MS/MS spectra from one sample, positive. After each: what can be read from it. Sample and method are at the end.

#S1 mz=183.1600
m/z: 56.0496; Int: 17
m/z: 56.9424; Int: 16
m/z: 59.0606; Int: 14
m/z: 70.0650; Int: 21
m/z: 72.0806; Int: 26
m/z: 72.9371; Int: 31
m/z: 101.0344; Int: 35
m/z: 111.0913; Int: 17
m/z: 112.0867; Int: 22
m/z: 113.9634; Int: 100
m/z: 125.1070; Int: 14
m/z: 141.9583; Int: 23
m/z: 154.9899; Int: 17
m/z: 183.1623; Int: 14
Best ion formula, uncertain: C9H19N4+. Some main peaks are unassigned, so the spectrum may be mixed. Retention 277 s.

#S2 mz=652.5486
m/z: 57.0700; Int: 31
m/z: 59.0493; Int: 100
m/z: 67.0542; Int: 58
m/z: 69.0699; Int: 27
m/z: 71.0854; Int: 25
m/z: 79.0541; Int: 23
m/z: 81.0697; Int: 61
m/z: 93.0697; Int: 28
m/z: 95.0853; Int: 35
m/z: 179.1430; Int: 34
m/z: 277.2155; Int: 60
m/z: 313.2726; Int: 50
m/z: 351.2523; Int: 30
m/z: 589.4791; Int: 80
Best ion formula, uncertain: C39H74NO6+. Retention 230 s.
Fragment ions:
  57.0700: C4H9+
  59.0493: C3H7O+
  67.0542: C5H7+
  69.0699: C5H9+
  71.0854: C5H11+
  79.0541: C6H7+
  81.0697: C6H9+
  93.0697: C7H9+
  95.0853: C7H11+
  179.1430: C12H19O+
  277.2155: C18H29O2+
  313.2726: C19H37O3+
  351.2523: C21H35O4+

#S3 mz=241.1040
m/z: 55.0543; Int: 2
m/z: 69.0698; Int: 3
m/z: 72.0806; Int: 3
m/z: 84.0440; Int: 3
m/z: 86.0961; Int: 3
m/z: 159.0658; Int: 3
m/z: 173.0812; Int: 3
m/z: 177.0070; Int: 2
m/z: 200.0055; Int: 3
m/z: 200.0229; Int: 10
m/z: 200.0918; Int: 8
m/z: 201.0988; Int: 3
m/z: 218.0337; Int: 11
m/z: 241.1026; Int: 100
By mass alone: 159.0658 C8H7N4+, 86.0961 C5H12N+, 84.0440 C4H6NO+, 72.0806 C4H10N+, 69.0698 C5H9+, 55.0543 C4H7+. Retention 297 s.

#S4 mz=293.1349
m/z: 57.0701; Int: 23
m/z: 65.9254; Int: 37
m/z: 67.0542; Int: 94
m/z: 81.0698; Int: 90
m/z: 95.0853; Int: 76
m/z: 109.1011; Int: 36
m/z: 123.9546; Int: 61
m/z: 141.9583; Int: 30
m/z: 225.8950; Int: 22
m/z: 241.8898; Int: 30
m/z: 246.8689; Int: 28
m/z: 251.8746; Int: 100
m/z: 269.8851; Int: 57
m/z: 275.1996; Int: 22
By mass alone: 109.1011 C8H13+, 95.0853 C7H11+, 81.0698 C6H9+, 67.0542 C5H7+, 57.0701 C4H9+. Retention 346 s.

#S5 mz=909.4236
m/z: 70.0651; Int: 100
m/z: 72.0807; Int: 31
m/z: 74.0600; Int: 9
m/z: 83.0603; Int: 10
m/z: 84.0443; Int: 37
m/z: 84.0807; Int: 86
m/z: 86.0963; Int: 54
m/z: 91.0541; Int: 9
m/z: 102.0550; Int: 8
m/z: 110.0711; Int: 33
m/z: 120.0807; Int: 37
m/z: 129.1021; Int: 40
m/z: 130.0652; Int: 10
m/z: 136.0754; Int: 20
By mass alone: 136.0754 C8H10NO+, 130.0652 C9H8N+, 129.1021 C6H13N2O+, 120.0807 C8H10N+, 110.0711 C5H8N3+, 102.0550 C4H8NO2+, 91.0541 C7H7+, 86.0963 C5H12N+, 84.0807 C5H10N+, 84.0443 C4H6NO+, 83.0603 C4H7N2+, 74.0600 C3H8NO+, 72.0807 C4H10N+, 70.0651 C4H8N+. Retention 353 s.

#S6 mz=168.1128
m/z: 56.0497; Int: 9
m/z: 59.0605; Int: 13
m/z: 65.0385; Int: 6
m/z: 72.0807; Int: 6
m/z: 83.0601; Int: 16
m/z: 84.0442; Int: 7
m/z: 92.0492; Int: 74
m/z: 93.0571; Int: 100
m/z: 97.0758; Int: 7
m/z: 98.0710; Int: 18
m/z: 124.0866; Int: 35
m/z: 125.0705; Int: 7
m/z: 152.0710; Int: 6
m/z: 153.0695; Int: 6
Tentatively APH, CC(=O)NNc1ccccc1 (C8H10N2O, [M+NH4]+). Retention 269 s.
Chance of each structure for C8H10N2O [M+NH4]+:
  APH, CC(=O)NNc1ccccc1 0.51
  N-anilino-N-methylformamide, CN(C=O)Nc1ccccc1 0.03
  other 0.46
Fragment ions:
  56.0497: C3H6N+
  59.0605: C2H7N2+
  65.0385: C5H5+
  72.0807: C4H10N+ (C4H4N2O lost)
  83.0601: C4H7N2+ (C4H7NO lost)
  84.0442: C4H6NO+ (C4H8N2 lost)
  92.0492: C6H6N+ (C2H8N2O lost)
  93.0571: C6H7N+•
  97.0758: C5H9N2+ (C3H5NO lost)
  98.0710: C4H8N3+ (C4H6O lost)
  124.0866: C6H10N3+ (C2H4O lost)
  125.0705: C6H9N2O+ (C2H5N lost)

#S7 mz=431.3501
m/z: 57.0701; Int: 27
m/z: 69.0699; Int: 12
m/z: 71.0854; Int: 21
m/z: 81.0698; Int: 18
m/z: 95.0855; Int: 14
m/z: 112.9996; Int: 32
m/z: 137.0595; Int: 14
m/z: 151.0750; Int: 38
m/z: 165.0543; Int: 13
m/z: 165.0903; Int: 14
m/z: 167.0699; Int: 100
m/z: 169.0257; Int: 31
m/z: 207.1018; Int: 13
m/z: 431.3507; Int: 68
Likely formula C28H46O3 ([M+H]+, ion C28H47O3+). Retention 221 s.
Chance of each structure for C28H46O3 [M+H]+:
  CC(=CCC1=C(O)C(C)=C(C)C(=O)C1=O)CCCC(C)CCCC(C)CCCC(C)C 0.25
  CC1=C(C)C2=C(CCC(C)(CCCC(C)CCCC(C)CCCC(C)C)O2)C(=O)C1=O 0.19
  2-hexadecyl-2,7,8-trimethyl-3,4-dihydrochromene-5,6-dione, CCCCCCCCCCCCCCCCC1(C)CCC2=C(O1)C(C)=C(C)C(=O)C2=O 0.03
  other 0.53
Fragment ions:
  57.0701: C4H9+
  69.0699: C5H9+
  71.0854: C5H11+
  81.0698: C6H9+
  95.0855: C7H11+
  137.0595: C8H9O2+
  151.0750: C9H11O2+
  165.0543: C9H9O3+
  165.0903: C10H13O2+
  167.0699: C9H11O3+
  207.1018: C12H15O3+
  431.3507: precursor

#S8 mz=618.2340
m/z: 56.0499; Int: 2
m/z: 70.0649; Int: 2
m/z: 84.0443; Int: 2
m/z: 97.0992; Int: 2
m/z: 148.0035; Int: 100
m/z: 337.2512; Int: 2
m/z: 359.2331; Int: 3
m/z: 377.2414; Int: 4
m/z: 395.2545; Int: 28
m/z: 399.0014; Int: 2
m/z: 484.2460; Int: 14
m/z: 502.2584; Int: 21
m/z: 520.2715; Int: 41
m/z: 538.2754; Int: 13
[M+Na]+ of C26H45NO10S2; a weak lead is 3-Sulfocholyltaurine, CC(CCC(=O)NCCS(=O)(=O)O)C1CCC2C3C(O)CC4CC(OS(=O)(=O)O)CCC4(C)C3CC(O)C12C or something close to it. Retention 365 s.
Chance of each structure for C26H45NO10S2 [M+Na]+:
  3-Sulfocholyltaurine, CC(CCC(=O)NCCS(=O)(=O)O)C1CCC2C3C(O)CC4CC(OS(=O)(=O)O)CCC4(C)C3CC(O)C12C 0.14
  CC(CCC(=O)NCCS(=O)(=O)O)C1CCC2C3C(OS(=O)(=O)O)CC4CC(O)CCC4(C)C3CC(O)C12C 0.09
  CC(CCC(=O)NCCS(=O)(=O)O)C1CCC2C3C(OS(=O)(=O)O)C(O)C4CC(O)CCC4(C)C3CCC12C 0.07
  other 0.70
Fragment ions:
  502.2584: C25H42O8S+•
  538.2754: C26H43NaO10+•

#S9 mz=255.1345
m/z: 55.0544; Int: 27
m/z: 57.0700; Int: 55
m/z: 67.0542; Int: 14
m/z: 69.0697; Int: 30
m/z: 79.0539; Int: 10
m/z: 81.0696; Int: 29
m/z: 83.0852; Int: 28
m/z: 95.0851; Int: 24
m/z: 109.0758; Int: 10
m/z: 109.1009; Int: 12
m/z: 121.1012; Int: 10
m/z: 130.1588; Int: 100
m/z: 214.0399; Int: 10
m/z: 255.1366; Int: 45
Best ion formula, uncertain: C13H15N6+. This ion alone may not settle the call. Retention 303 s.
Fragment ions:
  55.0544: C4H7+
  57.0700: C4H9+
  67.0542: C5H7+
  69.0697: C5H9+
  79.0539: C6H7+
  81.0696: C6H9+
  83.0852: C6H11+
  95.0851: C7H11+
  109.0758: C6H9N2+
  121.1012: C9H13+
  255.1366: precursor

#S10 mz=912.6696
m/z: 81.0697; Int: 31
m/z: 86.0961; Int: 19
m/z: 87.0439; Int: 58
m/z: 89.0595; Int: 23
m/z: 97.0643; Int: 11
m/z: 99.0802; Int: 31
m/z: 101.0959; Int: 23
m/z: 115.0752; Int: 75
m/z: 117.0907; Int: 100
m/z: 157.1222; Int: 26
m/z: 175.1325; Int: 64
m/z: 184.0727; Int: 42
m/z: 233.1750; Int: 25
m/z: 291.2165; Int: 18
By mass alone: 157.1222 C9H17O2+, 117.0907 C6H13O2+, 115.0752 C6H11O2+, 101.0959 C6H13O+, 99.0802 C6H11O+, 97.0643 C6H9O+, 89.0595 C4H9O2+, 87.0439 C4H7O2+, 86.0961 C5H12N+, 81.0697 C6H9+. Retention 222 s.

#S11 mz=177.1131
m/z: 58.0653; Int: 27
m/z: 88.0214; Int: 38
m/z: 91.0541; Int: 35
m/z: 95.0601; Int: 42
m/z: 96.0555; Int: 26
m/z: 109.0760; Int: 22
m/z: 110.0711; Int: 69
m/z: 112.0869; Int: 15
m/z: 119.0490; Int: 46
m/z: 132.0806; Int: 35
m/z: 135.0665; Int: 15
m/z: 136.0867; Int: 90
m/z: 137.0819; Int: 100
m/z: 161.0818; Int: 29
Best ion formula, uncertain: C9H13N4+. Retention 248 s.
Fragment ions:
  58.0653: C3H8N+
  91.0541: C7H7+ (C2H6N4 lost)
  95.0601: C5H7N2+ (C4H6N2 lost)
  96.0555: C4H6N3+ (C5H7N lost)
  109.0760: C6H9N2+ (C3H4N2 lost)
  110.0711: C5H8N3+ (C4H5N lost)
  112.0869: C5H10N3+ (C4H3N lost)
  135.0665: C6H7N4+ (C3H6 lost)
  136.0867: C7H10N3+ (C2H3N lost)
  137.0819: C6H9N4+ (C3H4 lost)
  161.0818: C8H9N4+ (CH4 lost)

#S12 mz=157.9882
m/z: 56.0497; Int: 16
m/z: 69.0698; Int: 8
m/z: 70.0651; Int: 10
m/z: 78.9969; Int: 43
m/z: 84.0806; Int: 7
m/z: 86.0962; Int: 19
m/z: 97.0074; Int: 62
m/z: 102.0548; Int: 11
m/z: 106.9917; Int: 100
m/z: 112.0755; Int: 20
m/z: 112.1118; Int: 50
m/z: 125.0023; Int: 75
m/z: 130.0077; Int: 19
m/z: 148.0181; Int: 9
No confident match or formula. Retention 376 s.

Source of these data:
Sample origin: Mus musculus
Mass spectrometer: Q Exactive
Preparation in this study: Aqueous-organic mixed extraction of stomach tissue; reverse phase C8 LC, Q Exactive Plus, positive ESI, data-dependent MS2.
This injection: stomach position: right; health: uninfected; method: C8 reverse phase, positive ESI, Q Exactive Plus, ddMS2; material: stomach tissue; time: 89 days
Project: Mice GIMap Stomach Positive
